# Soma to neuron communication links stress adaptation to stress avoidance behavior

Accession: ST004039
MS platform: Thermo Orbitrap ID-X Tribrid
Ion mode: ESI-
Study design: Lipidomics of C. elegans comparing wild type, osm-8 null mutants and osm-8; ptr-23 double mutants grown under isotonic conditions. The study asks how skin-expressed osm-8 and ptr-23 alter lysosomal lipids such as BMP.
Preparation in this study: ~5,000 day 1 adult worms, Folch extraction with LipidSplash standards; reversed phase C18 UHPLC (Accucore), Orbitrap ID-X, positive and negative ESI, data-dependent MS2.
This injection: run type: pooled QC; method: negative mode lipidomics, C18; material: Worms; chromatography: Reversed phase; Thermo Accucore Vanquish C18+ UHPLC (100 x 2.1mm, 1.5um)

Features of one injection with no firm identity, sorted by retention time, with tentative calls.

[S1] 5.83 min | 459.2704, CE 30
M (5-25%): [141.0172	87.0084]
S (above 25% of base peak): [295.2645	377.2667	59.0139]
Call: Candidate ion formulas, none certain: C22H39N2O8-, score 0.54. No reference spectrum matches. The spectrum may be mixed.

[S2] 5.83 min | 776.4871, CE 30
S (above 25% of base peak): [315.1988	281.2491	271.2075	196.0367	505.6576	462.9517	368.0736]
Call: Best ion formula, uncertain: C43H71NO9P-. Another ion of the same compound would help confirm this.

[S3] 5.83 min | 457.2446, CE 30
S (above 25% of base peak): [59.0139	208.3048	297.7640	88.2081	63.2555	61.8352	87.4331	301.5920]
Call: Best ion formula, uncertain: C23H37O9-. A better scan would help confirm this. Some main peaks are unassigned, so the spectrum may be mixed. The spectrum may be mixed.

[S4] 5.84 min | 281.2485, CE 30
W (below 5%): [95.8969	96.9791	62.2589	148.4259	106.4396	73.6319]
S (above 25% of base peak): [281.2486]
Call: Best ion formula, uncertain: C18H33O2-. A better scan would help confirm this.

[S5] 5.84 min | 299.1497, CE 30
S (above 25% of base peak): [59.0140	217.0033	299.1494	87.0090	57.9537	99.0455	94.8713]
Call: Best ion formula, uncertain: C15H23O6-. A better scan would help confirm this. The spectrum may be mixed.

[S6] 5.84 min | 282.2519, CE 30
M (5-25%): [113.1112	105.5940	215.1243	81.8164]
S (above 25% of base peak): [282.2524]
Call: Best ion formula, uncertain: C18H33O2-. The selected precursor is its M+1 isotope peak.

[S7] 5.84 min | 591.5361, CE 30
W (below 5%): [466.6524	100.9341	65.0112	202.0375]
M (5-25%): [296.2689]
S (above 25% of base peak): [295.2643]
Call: Best ion formula, uncertain: C38H71O4-.

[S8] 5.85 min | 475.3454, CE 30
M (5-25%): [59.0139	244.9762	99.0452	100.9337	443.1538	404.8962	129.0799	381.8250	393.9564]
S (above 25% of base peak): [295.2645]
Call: Candidate ion formulas, none certain: C26H51O5S-, score 0.16. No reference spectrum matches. The spectrum may be mixed.

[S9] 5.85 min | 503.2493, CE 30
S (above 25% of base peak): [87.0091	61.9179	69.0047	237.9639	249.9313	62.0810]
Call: Best ion formula, uncertain: C24H39O11-. Another ion of the same compound would help confirm this. Some main peaks are unassigned, so the spectrum may be mixed. The spectrum may be mixed.

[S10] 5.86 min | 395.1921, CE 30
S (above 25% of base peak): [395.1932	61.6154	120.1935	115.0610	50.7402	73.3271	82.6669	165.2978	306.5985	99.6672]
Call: Best ion formula, uncertain: C17H31O10-. Another ion of the same compound would help confirm this. Some main peaks are unassigned, so the spectrum may be mixed.

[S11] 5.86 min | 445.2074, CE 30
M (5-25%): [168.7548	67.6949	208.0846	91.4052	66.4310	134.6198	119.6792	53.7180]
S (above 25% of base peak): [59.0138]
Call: Best ion formula, uncertain: C21H33O10-. A better scan would help confirm this. Some main peaks are unassigned, so the spectrum may be mixed.

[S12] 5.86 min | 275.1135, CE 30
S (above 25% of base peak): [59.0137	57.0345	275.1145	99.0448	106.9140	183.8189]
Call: Assigned ions: 99.0448 C5H7O2-, 59.0137 C2H3O2-, 57.0345 C3H5O-. Best ion formula, uncertain: C12H19O7-. The spectrum may be mixed.

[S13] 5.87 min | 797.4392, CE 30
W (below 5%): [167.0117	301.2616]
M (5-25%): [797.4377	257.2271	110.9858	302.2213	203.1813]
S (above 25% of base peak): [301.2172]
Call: Best ion formula, uncertain: C45H66O10P-.

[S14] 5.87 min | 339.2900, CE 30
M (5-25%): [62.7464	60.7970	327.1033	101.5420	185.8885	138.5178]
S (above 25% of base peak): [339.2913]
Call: Best ion formula, uncertain: C21H39O3-. A better scan would help confirm this.

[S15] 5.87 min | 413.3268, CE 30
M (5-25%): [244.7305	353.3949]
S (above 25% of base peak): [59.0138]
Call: Best ion formula, uncertain: C24H45O5-. The spectrum may be mixed.
